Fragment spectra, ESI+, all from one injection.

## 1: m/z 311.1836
91.054 100 C7H7+
95.085 28 C7H11+
107.085 26 C8H11+
109.101 39 C8H13+
121.100 27 C9H13+
123.116 27 C9H15+
149.132 32 C11H17+
233.152 26 C15H21O2+ loss of C2H6O3
251.163 59 C15H23O3+ loss of C2H4O2
279.158 38 C16H23O4+ loss of CH4O
Annotation?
Ion formula C17H27O5+; adduct and structure open. A better scan would help confirm this. RT 8.8 min.

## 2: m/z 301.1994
81.069 11 C6H9+
95.085 16 C7H11+
111.043 21 C6H7O2+
113.059 14 C6H9O2+
121.100 12 C9H13+
181.158 21 C12H21O+
195.173 23 C13H23O+
223.168 23 C14H23O2+ loss of C2H6O3
251.163 36 C15H23O3+ loss of CH6O2
269.173 100 C15H25O4+ loss of CH4O
What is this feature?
Likely formula C16H28O5 ([M+H]+, ion C16H29O5+). RT 8.7 min.

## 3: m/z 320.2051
58.065 49
69.070 34 C5H9+
91.054 56 C7H7+
115.075 100 C6H11O2+
129.090 95 C7H13O2+
133.100 32 C10H13+
143.106 51 C8H15O2+
179.106 71
211.132 53 C12H19O3+
271.153 56 C14H23O5+ loss of CH7NO
Annotation?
Ion formula probably C15H30NO6+. RT 8.9 min.

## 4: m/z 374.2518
177.090 18 C11H13O2+
189.111 21 C9H17O4+
229.157 21 C16H21O+
247.168 50 C16H23O2+
261.184 20 C17H25O2+
275.163 71 C17H23O3+ loss of C2H13NO3
279.194 34 C17H27O3+ loss of C2H9NO3
293.173 21 C17H25O4+ loss of C2H11NO2
307.189 100 C18H27O4+ loss of CH9NO2
325.199 19 C18H29O5+ loss of CH7NO
Identity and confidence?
Tentatively dimethyl 6,12-dioxoheptadecanedioate, COC(=O)CCCCC(=O)CCCCCC(=O)CCCCC(=O)OC or a related isomer (C19H32O6, [M+NH4]+). RT 9.0 min.

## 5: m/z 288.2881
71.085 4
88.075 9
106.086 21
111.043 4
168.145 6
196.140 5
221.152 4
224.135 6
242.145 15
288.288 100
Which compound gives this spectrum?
Ion formula C17H38NO2+; adduct and structure open. RT 9.0 min.

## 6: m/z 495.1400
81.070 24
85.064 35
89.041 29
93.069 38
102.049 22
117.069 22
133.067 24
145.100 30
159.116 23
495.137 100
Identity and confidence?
Small ions: 159.116 C12H15+, 145.100 C11H13+, 117.069 C9H9+, 93.069 C7H9+, 85.064 C5H9O+, 81.070 C6H9+. Candidate ion formulas, none certain: C22H27N2O9S+ 0.14. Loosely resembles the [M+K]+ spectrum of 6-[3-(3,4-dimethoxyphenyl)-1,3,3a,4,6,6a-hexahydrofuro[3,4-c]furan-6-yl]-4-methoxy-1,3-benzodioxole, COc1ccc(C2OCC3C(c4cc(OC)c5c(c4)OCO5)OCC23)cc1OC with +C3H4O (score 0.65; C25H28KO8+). RT 8.6 min.

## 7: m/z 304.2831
57.070 18 C4H9+
71.085 15 C5H11+
74.060 14 C3H8NO+
122.080 37 C4H12NO3+
181.121 11
195.137 13
223.131 16
241.142 31
255.158 26
304.283 100 precursor
Best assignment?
Ion formula probably C17H38NO3+. RT 8.8 min.
Structure candidates for C17H37NO3 [M+H]+, most likely first: N,N-bis(2-hydroxyethyl)tridecan-1-amine oxide, CCCCCCCCCCCCC[N+]([O-])(CCO)CCO: 0.21; not listed: 0.79

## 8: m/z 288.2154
57.070 25 C4H9+
70.065 13
71.085 21 C5H11+
85.101 14 C6H13+
88.075 42
106.086 100
239.163 4 C14H23O3+ loss of CH7NO
What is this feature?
Ion formula C15H30NO4+; adduct and structure open. A better scan would help confirm this. RT 8.7 min.

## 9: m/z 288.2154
57.070 30 C4H9+
70.065 11
71.085 28 C5H11+
73.097 5
85.101 15 C6H13+
88.075 38
106.086 100
211.168 16 C13H23O2+ loss of C2H7NO2
221.152 10 C14H21O2+ loss of CH9NO2
239.163 49 C14H23O3+ loss of CH7NO
What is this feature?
Ion formula C15H30NO4+; adduct and structure open. A better scan would help confirm this. RT 8.6 min.

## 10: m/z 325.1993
95.085 42 C7H11+
107.085 40 C8H11+
109.101 41 C8H13+
123.080 47 C8H11O+
137.096 55 C9H13O+
215.142 49 C15H19O+
243.137 56 C16H19O2+ loss of C2H10O3
265.180 59
275.163 72 C17H23O3+ loss of CH6O2
293.174 100 C17H25O4+ loss of CH4O
Annotation?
Ion formula probably C18H29O5+. RT 8.8 min.
Structure candidates for C18H28O5 [M+H]+, most likely first: Hymeglusin, CC(=CC(=O)O)C=C(C)CC(C)CCCCC1OC(=O)C1CO: 0.29; not listed: 0.71

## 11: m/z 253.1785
81.069 14 C6H9+
93.069 14 C7H9+
95.085 16 C7H11+
98.984 100
119.085 16 C9H11+
121.100 12 C9H13+
133.100 20 C10H13+
189.163 15 C14H21+ loss of CH2O2 + H2O
221.152 25 C14H21O2+ loss of CH4O
235.168 12 C15H23O2+ loss of H2O
What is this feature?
Ion formula C15H25O3+; adduct and structure open. RT 8.6 min.

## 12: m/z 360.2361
111.043 14 C6H7O2+
226.215 37 C14H28NO+
227.219 100
233.152 18 C15H21O2+
251.162 24 C15H23O3+
261.147 75 C16H21O3+ loss of C2H13NO3
279.158 43 C16H23O4+ loss of C2H11NO2
279.194 37 C17H27O3+ loss of CH7NO3
293.173 48 C17H25O4+ loss of CH9NO2
325.201 18
What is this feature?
Ion formula C18H34NO6+; adduct and structure open. RT 8.8 min.

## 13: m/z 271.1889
95.085 18 C7H11+
161.131 25 C12H17+
175.147 41 C13H19+ loss of C2H8O4
183.101 20 C10H15O3+ loss of C5H12O
193.158 57 C13H21O+ loss of C2H6O3
207.137 23 C13H19O2+ loss of C2H8O2
221.152 100 C14H21O2+ loss of CH6O2
239.163 18 C14H23O3+ loss of CH4O
253.179 16 C15H25O3+ loss of H2O
257.173 18 C14H25O4+ loss of CH2
What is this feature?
Tentatively the lipid FA 14:2;O2 methyl ester (C15H26O4, [M+H]+). RT 8.9 min.

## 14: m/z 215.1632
57.070 27 C4H9+
71.049 45 C4H7O+
71.085 21 C5H11+
72.088 14
81.069 67 C6H9+
95.085 41 C7H11+
102.000 100
103.004 34
137.132 87 C10H17+ loss of C2H6O3
165.126 15 C11H17O+ loss of CH6O2
Best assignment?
Likely formula C12H22O3 ([M+H]+, ion C12H23O3+). RT 8.8 min.

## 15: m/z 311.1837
57.070 16 C4H9+
123.080 14 C8H11O+
179.142 20 C12H19O+
207.137 34 C13H19O2+
209.116 60 C12H17O3+
219.136 13 C14H19O2+ loss of C3H8O3
237.110 45 C13H17O4+ loss of C4H10O
251.163 100 C15H23O3+ loss of C2H4O2
279.158 15 C16H23O4+ loss of CH4O
311.184 18 precursor
Best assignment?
Likely formula C17H26O5 ([M+H]+, ion C17H27O5+). RT 8.6 min.

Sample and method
Source given for the study: environmental samples
Preparation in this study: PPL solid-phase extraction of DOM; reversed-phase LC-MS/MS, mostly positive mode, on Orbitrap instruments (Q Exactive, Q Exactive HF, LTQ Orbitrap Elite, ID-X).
Method: laboratory 30
Material: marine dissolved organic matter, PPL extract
Extract: PPL solid-phase extraction
Data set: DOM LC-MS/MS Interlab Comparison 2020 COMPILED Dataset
